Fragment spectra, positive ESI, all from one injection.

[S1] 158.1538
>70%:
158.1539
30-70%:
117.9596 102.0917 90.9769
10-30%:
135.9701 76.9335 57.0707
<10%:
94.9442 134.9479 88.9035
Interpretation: Likely formula C9H19NO ([M+H]+, ion C9H20NO+). Retention time: 540 s.

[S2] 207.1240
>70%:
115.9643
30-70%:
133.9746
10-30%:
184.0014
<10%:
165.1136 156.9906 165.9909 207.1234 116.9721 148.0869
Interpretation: Composition C10H15N4O+; not identified further. This ion alone may not settle the call. Much of the strong signal is not assigned to this ion. Retention time: 536 s.

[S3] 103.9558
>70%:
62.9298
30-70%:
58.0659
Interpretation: Reads as inorganic or metal-containing ion. A better scan would help confirm this. Retention time: 531 s.

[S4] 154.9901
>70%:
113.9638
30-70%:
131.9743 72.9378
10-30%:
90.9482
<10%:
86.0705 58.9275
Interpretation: Reads as inorganic or metal-containing ion. Retention time: 540 s.

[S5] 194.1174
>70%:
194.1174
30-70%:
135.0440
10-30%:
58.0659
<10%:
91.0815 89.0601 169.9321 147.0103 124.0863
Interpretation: Ion formula probably C11H16NO2+. Retention time: 547 s.
Structure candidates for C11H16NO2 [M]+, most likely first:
- (3-carboxyphenyl)methyl-trimethylazanium, C[N+](C)(C)Cc1cccc(C(=O)O)c1 (47%)
- (4-carboxyphenyl)methyl-trimethylazanium, C[N+](C)(C)Cc1ccc(C(=O)O)cc1 (5%)
- none of these (48%)
Peak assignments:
- 58.0659 C3H8N+
- 135.0440 C8H7O2+ (loss of C3H9N)
- 194.1174 C11H16NO2+ precursor

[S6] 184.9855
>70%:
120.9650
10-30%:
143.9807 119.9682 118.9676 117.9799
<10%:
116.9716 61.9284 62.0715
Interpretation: Reads as inorganic or metal-containing ion. Retention time: 538 s.

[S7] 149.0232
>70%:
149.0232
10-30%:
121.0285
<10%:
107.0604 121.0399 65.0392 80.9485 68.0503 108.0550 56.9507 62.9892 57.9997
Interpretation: Composition C8H5O3+; not identified further. Retention time: 540 s.

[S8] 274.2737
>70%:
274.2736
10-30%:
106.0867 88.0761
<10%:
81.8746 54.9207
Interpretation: [M+H]+ of C16H35NO2; a weak lead is Lauryldiethanolamine, CCCCCCCCCCCCN(CCO)CCO or something close to it. Retention time: 546 s.
Structure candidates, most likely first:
- Palmitic acid, CCCCCCCCCCCCCCCC(=O)O as [M+NH4]+ (30%)
- Lauryldiethanolamine, CCCCCCCCCCCCN(CCO)CCO as [M+H]+ (30%)
- none of these (40%)
Peak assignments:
- 88.0761 C4H10NO+
- 106.0867 C4H12NO2+
- 274.2736 C16H36NO2+ precursor

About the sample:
Acquired on: Q Exactive
Run type: blank
Method: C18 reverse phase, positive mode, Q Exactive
Project: ONR Primary - Stool and Plasma
